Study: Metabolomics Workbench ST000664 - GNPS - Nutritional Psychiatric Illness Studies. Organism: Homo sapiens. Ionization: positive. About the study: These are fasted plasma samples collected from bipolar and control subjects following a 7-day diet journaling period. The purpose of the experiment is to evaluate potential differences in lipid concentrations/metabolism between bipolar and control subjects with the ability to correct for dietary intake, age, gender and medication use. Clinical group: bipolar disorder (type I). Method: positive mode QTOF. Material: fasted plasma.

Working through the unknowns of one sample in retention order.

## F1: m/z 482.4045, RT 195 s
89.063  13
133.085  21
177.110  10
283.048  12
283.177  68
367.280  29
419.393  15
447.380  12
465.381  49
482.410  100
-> Ion formula C25H56NO7+; adduct and structure open. A better scan would help confirm this.

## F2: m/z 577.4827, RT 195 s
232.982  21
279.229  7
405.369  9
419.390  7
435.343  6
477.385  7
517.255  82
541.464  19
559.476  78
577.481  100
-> Best ion formula, uncertain: C36H65O5+. A better scan would help confirm this.

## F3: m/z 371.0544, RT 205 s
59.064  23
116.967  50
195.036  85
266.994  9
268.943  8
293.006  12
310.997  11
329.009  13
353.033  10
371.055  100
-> Best ion formula, uncertain: C22H11O6+. Possibly formed in the source. Some main peaks are unassigned, so the spectrum may be mixed.

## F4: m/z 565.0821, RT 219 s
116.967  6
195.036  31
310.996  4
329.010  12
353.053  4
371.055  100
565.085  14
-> Formula candidates: C27H22N2O8PS+ (score 0.09, explains 95%).

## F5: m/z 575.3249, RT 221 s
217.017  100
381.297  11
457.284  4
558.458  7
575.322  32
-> Formula candidates: C31H48N2O6P+ (score 0.64, explains 73%). The first would be C31H47N2O6P as [M+H]+.

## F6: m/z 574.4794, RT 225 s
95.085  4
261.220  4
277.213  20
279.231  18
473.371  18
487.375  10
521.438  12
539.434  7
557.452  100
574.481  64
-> Best ion formula, uncertain: C36H64NO4+. A better scan would help confirm this.

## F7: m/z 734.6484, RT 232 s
267.268  12 <C18H35O+>
341.306  63 <C21H41O3+>
359.316  100 <C21H43O4+>
376.342  51 <C21H46NO4+>
-> A weak lead: MG 18:0, C21H42O4, [2M+NH4]+. This ion alone may not settle the call.

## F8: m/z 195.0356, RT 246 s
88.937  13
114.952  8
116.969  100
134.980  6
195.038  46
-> Reads as inorganic or metal-containing ion.

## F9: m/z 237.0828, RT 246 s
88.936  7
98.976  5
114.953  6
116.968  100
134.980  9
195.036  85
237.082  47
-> Reads as calcium adduct ion (CaC8H21O3S+).

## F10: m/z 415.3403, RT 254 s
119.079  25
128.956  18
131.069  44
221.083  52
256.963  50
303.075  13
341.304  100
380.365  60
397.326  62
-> Ion formula C24H47O5+; adduct and structure open. A better scan would help confirm this.

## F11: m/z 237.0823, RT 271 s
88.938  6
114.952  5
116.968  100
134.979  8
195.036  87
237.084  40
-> Reads as calcium adduct ion (CaC8H21O3S+).

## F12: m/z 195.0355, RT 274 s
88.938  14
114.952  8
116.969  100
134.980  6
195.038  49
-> Reads as inorganic or metal-containing ion.

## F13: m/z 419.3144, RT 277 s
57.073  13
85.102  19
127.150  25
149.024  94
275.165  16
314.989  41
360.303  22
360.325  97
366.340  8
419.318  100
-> Ion formula C26H43O4+; adduct and structure open.

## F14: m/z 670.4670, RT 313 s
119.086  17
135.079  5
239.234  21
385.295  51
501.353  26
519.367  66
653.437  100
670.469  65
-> Formula candidates: C35H64N3O9+ (score 0.12, explains 78%). Small ions: 119.086 C9H11+.

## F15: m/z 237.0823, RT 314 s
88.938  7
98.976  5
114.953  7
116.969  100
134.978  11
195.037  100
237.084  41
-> Reads as calcium adduct ion (CaC8H21O3S+).

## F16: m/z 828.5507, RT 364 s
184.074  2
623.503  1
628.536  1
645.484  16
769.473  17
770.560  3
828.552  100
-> Ion formula C46H80NNaO8P+; adduct and structure open.

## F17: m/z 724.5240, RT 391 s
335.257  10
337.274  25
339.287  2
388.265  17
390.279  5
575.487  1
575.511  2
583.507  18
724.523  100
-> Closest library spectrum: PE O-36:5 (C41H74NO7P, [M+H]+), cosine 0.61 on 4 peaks; too weak to name it. Losses from the precursor: C2H8NO4P to 583.507.

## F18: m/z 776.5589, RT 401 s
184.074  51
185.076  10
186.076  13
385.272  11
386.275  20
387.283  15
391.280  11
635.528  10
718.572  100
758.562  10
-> Best ion formula, uncertain: C45H79NO7P+.

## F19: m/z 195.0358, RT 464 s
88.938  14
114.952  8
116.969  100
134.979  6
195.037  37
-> Reads as inorganic or metal-containing ion.

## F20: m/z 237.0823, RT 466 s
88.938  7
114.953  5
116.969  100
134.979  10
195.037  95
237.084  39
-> Reads as calcium adduct ion (CaC8H21O3S+).

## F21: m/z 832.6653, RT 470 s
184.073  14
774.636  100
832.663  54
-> Likely the lipid HexCer 42:2;O2 (C48H91NO8, [M+Na]+). This ion alone may not settle the call.

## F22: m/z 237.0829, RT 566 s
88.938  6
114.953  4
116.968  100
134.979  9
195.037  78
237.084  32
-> Reads as calcium adduct ion (CaC8H21O3S+).

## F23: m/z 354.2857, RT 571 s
59.051  14
87.045  5 <C4H7O2+>
103.076  38 <C5H11O2+>
119.075  6
163.133  7 <C8H19O3+ (C9H21NO3 lost)>
175.133  29 <C9H19O3+ (C8H21NO3 lost)>
293.980  4
337.218  4
337.279  4
354.285  100 <precursor>
-> Best ion formula, uncertain: C17H40NO6+. A better scan would help confirm this.
Structure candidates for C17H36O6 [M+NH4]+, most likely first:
CCCCOCCOCCOCOCCOCCOCCCC: 0.11
not listed: 0.89

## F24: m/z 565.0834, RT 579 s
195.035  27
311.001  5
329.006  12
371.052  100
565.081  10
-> Formula candidates: C16H27N2O16P2+ (score 0.13, explains 87%).

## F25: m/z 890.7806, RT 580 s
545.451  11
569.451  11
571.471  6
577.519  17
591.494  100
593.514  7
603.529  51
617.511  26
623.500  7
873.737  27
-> Ion formula C55H104NO7+; adduct and structure open. A better scan would help confirm this.

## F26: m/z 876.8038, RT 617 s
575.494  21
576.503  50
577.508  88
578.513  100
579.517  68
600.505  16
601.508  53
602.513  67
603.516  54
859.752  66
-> Ion formula C55H106NO6+; adduct and structure open. A better scan would help confirm this.

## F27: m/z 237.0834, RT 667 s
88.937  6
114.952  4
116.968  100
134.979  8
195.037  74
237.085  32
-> Reads as calcium adduct ion (CaC8H21O3S+).

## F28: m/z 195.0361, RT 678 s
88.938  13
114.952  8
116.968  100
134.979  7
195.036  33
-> Reads as inorganic or metal-containing ion.

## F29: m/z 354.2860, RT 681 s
59.053  8
87.045  5
101.095  3
103.076  44 <C5H11O2+>
119.068  3
163.134  3 <C8H19O3+ (C9H21NO3 lost)>
175.133  36 <C9H19O3+ (C8H21NO3 lost)>
232.983  7
294.004  4
354.284  100 <precursor>
-> Ion C17H40NO6+, likely [M+NH4]+ of C17H36O6; structure open. A better scan would help confirm this.
Structure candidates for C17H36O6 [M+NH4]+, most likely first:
CCCCOCCOCCOCOCCOCCOCCCC: 0.34
not listed: 0.66

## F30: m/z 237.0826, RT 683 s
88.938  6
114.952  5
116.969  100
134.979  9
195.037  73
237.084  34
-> Reads as calcium adduct ion (CaC8H21O3S+).

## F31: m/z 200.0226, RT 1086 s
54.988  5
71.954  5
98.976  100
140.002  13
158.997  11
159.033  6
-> Reads as calcium adduct ion (CaC6H10NO4+).

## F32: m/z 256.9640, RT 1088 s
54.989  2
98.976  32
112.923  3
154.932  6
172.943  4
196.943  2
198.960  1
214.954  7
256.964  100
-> Reads as inorganic or metal-containing ion.

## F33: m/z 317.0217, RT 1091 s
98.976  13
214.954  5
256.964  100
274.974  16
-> Reads as inorganic or metal-containing ion.

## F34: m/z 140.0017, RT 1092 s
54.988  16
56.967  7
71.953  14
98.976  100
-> Reads as inorganic or metal-containing ion.
